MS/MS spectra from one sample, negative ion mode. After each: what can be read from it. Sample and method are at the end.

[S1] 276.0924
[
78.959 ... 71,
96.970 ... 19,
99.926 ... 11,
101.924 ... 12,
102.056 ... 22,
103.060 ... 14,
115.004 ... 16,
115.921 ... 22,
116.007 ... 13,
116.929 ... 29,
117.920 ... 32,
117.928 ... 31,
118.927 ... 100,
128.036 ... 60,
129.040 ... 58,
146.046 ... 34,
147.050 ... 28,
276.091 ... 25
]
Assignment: The ion is C10H15N2O7-. What was isolated is the M+1 isotope of that ion. The spectrum may be mixed. Elutes at 1.2 min. CE 40.

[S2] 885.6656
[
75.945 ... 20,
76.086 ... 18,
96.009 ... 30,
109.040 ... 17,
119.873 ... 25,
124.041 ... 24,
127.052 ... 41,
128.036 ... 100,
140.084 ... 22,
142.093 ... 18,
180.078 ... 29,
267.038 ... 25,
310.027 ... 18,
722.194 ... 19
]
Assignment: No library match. Formula: undetermined. The spectrum may be mixed. Elutes at 9.7 min. CE 40.

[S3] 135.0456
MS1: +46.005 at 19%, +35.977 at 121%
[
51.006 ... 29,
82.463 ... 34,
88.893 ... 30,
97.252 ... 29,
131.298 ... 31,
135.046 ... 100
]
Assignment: Tentative composition C8H7O2-. This scan alone may not settle the call. Some main peaks are unassigned, so the spectrum may be mixed. Elutes at 1.5 min. CE 40.

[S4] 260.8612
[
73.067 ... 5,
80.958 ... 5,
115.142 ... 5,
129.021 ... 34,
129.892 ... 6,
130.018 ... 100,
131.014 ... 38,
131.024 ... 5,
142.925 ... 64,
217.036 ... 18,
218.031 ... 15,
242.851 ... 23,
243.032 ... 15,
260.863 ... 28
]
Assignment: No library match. Formula: undetermined. The spectrum may be mixed. Elutes at 10.2 min. CE 40.

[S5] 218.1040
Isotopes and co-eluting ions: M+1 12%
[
59.014 ... 13 [C2H3O2- acetate or sugar cross-ring ion],
60.953 ... 6,
68.999 ... 7 [C3HO2-],
70.920 ... 7,
71.050 ... 17 [C4H7O- from *C(C)(C)CO],
88.041 ... 100 [C3H6NO2-],
116.929 ... 21,
117.929 ... 18,
119.050 ... 7 [C8H7O- (loss of CH9NO4)],
146.082 ... 44 [C6H12NO3- from *NC(=O)C(O)C(C)(C)CO],
146.993 ... 7,
200.852 ... 62,
201.852 ... 21,
218.103 ... 24 [precursor]
]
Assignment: Likely pantothenic acid, CC(C)(CO)C(O)C(=O)NCCC(=O)O (C9H17NO5, [M-H]-). Elutes at 2.5 min. CE 40.
Chance of each structure for C9H17NO5 [M-H]-: pantothenic acid, CC(C)(CO)C(O)C(=O)NCCC(=O)O, p=79% | CC(C)(CO)C(O)C(=O)OCCC(N)=O, p=5% | something else, p=16%

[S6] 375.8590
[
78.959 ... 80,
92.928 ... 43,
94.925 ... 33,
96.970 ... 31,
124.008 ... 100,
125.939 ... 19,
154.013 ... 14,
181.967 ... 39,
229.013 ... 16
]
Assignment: Likely inorganic or metal-containing ion. Elutes at 1.2 min. CE 40.

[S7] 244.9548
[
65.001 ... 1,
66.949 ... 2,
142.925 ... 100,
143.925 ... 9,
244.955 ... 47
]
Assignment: Likely inorganic or metal-containing ion. Elutes at 11.4 min. CE 40.

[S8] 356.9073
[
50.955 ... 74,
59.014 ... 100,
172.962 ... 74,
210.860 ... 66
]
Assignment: Likely inorganic or metal-containing ion. Elutes at 7.0 min. CE 40.

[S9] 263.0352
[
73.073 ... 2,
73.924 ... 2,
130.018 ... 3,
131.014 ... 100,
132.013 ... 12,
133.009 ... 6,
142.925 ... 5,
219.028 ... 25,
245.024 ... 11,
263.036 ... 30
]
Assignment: The ion at 131.014 would be the monomer if this is a proton-bound dimer. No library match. Ranked ion formulas (unconfirmed): C8H11N2O6S- (score 0.83, explains 60%). If right, neutral C8H12N2O6S, [M-H]-. Under C8H11N2O6S-: fragments: 245.024 C8H9N2O5S-, 132.013 C4H6NO2S-. Precursor loses H2O to 245.024. Elutes at 11.0 min. CE 40.

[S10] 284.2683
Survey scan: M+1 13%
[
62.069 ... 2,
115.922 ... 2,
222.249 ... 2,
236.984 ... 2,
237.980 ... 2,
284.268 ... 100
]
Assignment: Tentative composition C18H35O2-. What was isolated is the M+1 isotope of that ion. Elutes at 12.2 min. CE 40.

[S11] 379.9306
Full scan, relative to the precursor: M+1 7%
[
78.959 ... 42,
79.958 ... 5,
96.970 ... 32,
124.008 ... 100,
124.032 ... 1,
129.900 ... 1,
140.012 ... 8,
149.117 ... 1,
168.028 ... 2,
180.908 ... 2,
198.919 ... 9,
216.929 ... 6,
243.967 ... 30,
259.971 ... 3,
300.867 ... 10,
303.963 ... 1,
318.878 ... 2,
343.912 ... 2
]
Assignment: Likely inorganic or metal-containing ion. Elutes at 1.2 min. CE 40.

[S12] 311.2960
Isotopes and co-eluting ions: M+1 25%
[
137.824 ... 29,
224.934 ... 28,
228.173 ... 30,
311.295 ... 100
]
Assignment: Tentative composition C20H39O2-. Elutes at 6.5 min. CE 40.

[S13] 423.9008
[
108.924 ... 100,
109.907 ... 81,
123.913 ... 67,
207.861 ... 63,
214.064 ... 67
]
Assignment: Likely inorganic or metal-containing ion. Elutes at 1.1 min. CE 40.

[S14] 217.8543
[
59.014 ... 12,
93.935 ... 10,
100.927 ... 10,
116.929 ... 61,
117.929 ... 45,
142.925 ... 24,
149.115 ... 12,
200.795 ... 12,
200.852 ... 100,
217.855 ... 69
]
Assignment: Likely inorganic or metal-containing ion. The spectrum may be mixed. Elutes at 7.5 min. CE 40.

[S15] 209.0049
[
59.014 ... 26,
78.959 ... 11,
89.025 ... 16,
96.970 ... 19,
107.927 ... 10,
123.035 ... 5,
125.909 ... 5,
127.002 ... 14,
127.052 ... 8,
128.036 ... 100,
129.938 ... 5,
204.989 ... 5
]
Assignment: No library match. Formula: undetermined. The spectrum may be mixed. Elutes at 1.3 min. CE 40.

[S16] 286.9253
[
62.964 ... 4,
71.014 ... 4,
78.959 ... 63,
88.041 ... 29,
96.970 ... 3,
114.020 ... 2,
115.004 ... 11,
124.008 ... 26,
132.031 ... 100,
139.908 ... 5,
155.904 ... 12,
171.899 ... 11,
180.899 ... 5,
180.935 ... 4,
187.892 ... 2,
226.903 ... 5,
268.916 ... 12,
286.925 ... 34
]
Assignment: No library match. Formula: undetermined. Elutes at 1.2 min. CE 40.

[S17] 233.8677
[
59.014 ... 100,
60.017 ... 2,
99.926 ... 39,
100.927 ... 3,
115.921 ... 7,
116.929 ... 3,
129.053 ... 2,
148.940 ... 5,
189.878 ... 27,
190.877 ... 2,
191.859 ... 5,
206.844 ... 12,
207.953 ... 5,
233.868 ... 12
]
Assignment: Likely inorganic or metal-containing ion. Elutes at 6.0 min. CE 40.

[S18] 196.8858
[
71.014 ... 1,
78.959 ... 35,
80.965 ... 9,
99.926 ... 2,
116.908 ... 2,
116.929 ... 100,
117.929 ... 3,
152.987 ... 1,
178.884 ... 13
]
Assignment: Likely inorganic or metal-containing ion. The spectrum may be mixed. Elutes at 1.1 min. CE 40.

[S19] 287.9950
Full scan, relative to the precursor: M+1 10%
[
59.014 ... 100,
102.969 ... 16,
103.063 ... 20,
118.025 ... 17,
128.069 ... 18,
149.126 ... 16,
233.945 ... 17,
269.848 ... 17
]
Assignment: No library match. Ranked ion formulas (unconfirmed): C8H8N3O5P2- (score 0.13, explains 26%). Elutes at 0.6 min. CE 40.

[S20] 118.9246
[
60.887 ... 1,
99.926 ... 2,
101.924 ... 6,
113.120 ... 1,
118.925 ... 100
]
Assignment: Likely inorganic or metal-containing ion. Elutes at 9.8 min. CE 40.

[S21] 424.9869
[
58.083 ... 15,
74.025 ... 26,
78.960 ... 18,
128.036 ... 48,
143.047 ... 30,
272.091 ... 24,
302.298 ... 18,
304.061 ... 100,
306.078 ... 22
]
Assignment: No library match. Formula: undetermined. The spectrum may be mixed. Elutes at 1.1 min. CE 40.

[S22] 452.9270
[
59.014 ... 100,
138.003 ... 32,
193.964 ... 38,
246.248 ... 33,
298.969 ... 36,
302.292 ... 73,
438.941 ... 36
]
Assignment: Tentative composition C20H9Cl4O4-. Some main peaks are unassigned, so the spectrum may be mixed. Elutes at 0.6 min. CE 40.

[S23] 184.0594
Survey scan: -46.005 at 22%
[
54.149 ... 11,
64.597 ... 11,
102.057 ... 13 [C4H8NO2- (loss of C2H3NaO2)],
116.072 ... 100 [C5H10NO2- (loss of CHNaO2)],
132.378 ... 10,
147.277 ... 10
]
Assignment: Tentative composition C6H11NNaO4-. Another ion of the same compound would help confirm this. Elutes at 1.5 min. CE 40.

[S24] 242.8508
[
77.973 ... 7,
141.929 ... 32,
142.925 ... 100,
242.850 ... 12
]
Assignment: Likely inorganic or metal-containing ion. This scan alone may not settle the call. Elutes at 10.0 min. CE 40.

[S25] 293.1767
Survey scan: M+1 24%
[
78.013 ... 13,
80.966 ... 34,
149.129 ... 16,
220.146 ... 66,
221.155 ... 100 [C14H21O2- (loss of C3H4O2)],
236.106 ... 85 [C13H16O4-•]
]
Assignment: Ion C17H25O4-, likely [M-H]- of C17H26O4; structure open. This scan alone may not settle the call. Elutes at 11.9 min. CE 40.
Chance of each structure for C17H26O4 [M-H]-: CC(C)(C)C1=CC(O)(CCC(=O)O)C=C(C(C)(C)C)C1=O, p=33% | CCOC(=O)C1=CC(O)(C(C)(C)C)C(=O)C(C(C)(C)C)=C1, p=4% | (3,5-ditert-butyl-4-hydroxyphenyl) 3-hydroxypropanoate, CC(C)(C)c1cc(OC(=O)CCO)cc(C(C)(C)C)c1O, p=4% | something else, p=59%

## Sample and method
Source: Mus musculus
MS platform: Thermo Q Exactive HF hybrid Orbitrap
Strain: FVB129 (wild-type control for FMR1)
Genotype: wild type
Material: anterior cingulate cortex
This injection: treatment: WT; chromatography: Reversed phase; Thermo Hypersil GOLD aQ (100 x 2.1mm,1.9um); sample source: Anterior Cingulate Cortex
Dataset: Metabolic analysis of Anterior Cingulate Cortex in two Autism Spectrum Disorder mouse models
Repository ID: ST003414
